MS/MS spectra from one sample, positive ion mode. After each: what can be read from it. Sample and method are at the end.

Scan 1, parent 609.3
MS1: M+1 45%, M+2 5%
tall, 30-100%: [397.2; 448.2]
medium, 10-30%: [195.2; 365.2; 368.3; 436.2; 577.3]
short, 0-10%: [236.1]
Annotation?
[M+H]+ of C33H40N2O9; best candidate, uncertain: Reserpine, COC(=O)C1C2CC3c4[nH]c5cc(OC)ccc5c4CCN3CC2CC(OC(=O)c2cc(OC)c(OC)c(OC)c2)C1OC. This spectrum alone may not be enough to confirm it. (p = 0.50). RT = 17.2 min Collision energy 35.
Chance of each structure for C33H40N2O9 [M+H]+: Reserpine, COC(=O)C1C2CC3c4[nH]c5cc(OC)ccc5c4CCN3CC2CC(OC(=O)c2cc(OC)c(OC)c(OC)c2)C1OC, p=0.50; Methoserpidine, COC(=O)C1C2CC3c4[nH]c5ccc(OC)cc5c4CCN3CC2CC(OC(=O)c2cc(OC)c(OC)c(OC)c2)C1OC, p=0.07; other, p=0.43

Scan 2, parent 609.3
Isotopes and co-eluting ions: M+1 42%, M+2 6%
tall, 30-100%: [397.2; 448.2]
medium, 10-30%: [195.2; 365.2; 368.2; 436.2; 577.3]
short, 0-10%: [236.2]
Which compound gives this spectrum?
Tentative composition C33H41N2O9+. This spectrum alone may not be enough to confirm it. (p = 0.68). RT = 17.3 min Collision energy 35.
Chance of each structure for C33H40N2O9 [M+H]+: Reserpine, COC(=O)C1C2CC3c4[nH]c5cc(OC)ccc5c4CCN3CC2CC(OC(=O)c2cc(OC)c(OC)c(OC)c2)C1OC, p=0.51; Methoserpidine, COC(=O)C1C2CC3c4[nH]c5ccc(OC)cc5c4CCN3CC2CC(OC(=O)c2cc(OC)c(OC)c(OC)c2)C1OC, p=0.06; other, p=0.43

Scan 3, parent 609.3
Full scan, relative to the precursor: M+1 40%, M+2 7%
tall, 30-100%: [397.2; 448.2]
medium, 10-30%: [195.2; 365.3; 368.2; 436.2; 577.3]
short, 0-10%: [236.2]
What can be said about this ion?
[M+H]+ of C33H40N2O9; best candidate, uncertain: Reserpine, COC(=O)C1C2CC3c4[nH]c5cc(OC)ccc5c4CCN3CC2CC(OC(=O)c2cc(OC)c(OC)c(OC)c2)C1OC. This spectrum alone may not be enough to confirm it. (p = 0.53). RT = 17.3 min Collision energy 35.
Chance of each structure for C33H40N2O9 [M+H]+: Reserpine, COC(=O)C1C2CC3c4[nH]c5cc(OC)ccc5c4CCN3CC2CC(OC(=O)c2cc(OC)c(OC)c(OC)c2)C1OC, p=0.53; Methoserpidine, COC(=O)C1C2CC3c4[nH]c5ccc(OC)cc5c4CCN3CC2CC(OC(=O)c2cc(OC)c(OC)c(OC)c2)C1OC, p=0.07; other, p=0.40

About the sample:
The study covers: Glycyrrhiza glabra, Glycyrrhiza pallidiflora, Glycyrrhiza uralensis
Mass spectrometer: LTQ-FT (Thermo Fisher Scientific)
Sample: organism: Glycyrrhiza uralensis; tissue: leaf; isolate: KDRI2022_SE34_GU0001
Project: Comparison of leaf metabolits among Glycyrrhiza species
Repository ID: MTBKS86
